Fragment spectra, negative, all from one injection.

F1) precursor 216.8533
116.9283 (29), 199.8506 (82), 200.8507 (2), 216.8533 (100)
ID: Reads as inorganic or metal-containing ion. Retention 353 s. Collision energy 30.

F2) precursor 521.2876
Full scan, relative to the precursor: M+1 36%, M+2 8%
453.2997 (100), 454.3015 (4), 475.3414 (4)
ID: Ion formula probably C30H42NaO6-. This ion alone may not settle the call. Retention 352 s. Collision energy 30.
Peak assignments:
  453.2997: C29H41O4-

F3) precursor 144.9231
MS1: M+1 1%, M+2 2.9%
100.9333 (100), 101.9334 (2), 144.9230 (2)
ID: Reads as inorganic or metal-containing ion. This scan alone may not settle the call. Retention 352 s. Collision energy 30.

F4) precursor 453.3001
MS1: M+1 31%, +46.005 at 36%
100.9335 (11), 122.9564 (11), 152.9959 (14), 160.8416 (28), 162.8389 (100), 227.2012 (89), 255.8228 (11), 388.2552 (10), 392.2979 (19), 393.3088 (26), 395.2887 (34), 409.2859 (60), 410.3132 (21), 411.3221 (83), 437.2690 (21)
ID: Ion formula probably C29H41O4-. This scan alone may not settle the call. Some main peaks are unassigned, so the spectrum may be mixed. Retention 352 s. Collision energy 30.

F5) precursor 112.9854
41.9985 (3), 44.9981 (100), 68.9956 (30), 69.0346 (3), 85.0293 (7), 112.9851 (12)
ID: Composition C2F3O2-; not identified further. Some main peaks are unassigned, so the spectrum may be mixed. Retention 354 s. Collision energy 30.

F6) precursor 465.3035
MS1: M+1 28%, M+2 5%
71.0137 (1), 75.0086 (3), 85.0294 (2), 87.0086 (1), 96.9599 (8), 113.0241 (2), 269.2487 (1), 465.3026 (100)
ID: [M-H]- of C27H46O4S; a weak lead is cholesterol sulfate, CC(C)CCCC(C)C1CCC2C3CC=C4CC(OS(=O)(=O)O)CCC4(C)C3CCC12C or something close to it. Likely class: Steroids and steroid derivatives. Retention 355 s. Collision energy 30.
Peak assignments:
  465.3026: C27H45O4S- precursor
  269.2487: C17H33O2-
  113.0241: C5H5O3-
  96.9599: HO4S-
  87.0086: C3H3O3-
  85.0294: C4H5O2-
  75.0086: C2H3O3-
  71.0137: C3H3O2-

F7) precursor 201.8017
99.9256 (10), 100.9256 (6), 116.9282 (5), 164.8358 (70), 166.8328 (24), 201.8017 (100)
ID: Reads as inorganic or metal-containing ion. Retention 354 s. Collision energy 30.

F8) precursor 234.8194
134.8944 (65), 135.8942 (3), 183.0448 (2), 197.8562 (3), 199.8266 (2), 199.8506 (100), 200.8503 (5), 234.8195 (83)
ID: Reads as inorganic or metal-containing ion. Retention 353 s. Collision energy 30.

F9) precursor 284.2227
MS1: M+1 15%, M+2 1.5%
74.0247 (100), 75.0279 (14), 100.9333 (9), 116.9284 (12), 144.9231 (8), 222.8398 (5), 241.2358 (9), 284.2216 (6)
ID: Fragments with one fitting formula: 74.0247 C2H4NO2-. Commonly read as 74.0247 (glycinate), though other structures fit. Formula candidates: C16H30NO3- 0.42. Retention 354 s. Collision energy 30.

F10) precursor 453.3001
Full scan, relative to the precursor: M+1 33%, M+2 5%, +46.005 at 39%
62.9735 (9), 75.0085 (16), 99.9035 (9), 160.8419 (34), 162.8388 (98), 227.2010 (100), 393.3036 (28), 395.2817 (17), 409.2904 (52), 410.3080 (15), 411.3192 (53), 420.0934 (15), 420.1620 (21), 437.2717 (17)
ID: Ion formula probably C29H41O4-. This scan alone may not settle the call. Some main peaks are unassigned, so the spectrum may be mixed. Retention 352 s. Collision energy 30.

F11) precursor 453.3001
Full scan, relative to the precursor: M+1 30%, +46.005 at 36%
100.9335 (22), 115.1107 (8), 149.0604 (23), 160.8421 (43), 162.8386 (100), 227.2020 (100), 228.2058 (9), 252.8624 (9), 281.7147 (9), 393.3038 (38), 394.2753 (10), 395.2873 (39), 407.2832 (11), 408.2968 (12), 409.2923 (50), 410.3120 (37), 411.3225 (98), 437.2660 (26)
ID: Ion formula probably C29H41O4-. This scan alone may not settle the call. Some main peaks are unassigned, so the spectrum may be mixed. Retention 352 s. Collision energy 30.

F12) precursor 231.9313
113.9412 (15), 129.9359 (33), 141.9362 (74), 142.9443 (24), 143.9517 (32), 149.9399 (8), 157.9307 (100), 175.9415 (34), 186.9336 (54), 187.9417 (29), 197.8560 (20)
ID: Reads as inorganic or metal-containing ion. Retention 353 s. Collision energy 30.

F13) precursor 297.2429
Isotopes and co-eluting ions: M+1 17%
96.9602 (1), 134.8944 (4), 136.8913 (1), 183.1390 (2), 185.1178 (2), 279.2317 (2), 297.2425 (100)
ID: Composition C18H33O3-; not identified further. Retention 352 s. Collision energy 30.

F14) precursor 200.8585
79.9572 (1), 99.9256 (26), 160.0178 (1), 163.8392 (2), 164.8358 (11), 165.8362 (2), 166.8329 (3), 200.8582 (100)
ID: Reads as inorganic or metal-containing ion. Retention 354 s. Collision energy 30.

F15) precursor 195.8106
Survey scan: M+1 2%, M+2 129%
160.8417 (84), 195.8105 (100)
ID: Reads as inorganic or metal-containing ion. This scan alone may not settle the call. Retention 354 s. Collision energy 30.

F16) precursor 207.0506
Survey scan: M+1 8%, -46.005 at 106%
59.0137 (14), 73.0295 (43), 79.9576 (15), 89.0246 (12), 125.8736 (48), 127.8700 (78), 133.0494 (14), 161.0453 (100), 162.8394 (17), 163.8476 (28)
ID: Composition C7H11O7-; not identified further. Some main peaks are unassigned, so the spectrum may be mixed. Retention 353 s. Collision energy 30.

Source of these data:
Sample origin: Mus musculus
Instrument: Thermo Orbitrap Exploris 120
Extract: 80% methanol-water
Dose: 24 mg/kg
Treatment: sodium fluoride (gavage)
Time: 8 weeks
Material: ileal contents
Strain: C57BL/6J
Data set: High fluoride exposure disrupts the intestinal microbiota and induces intestinal barrier damage
Repository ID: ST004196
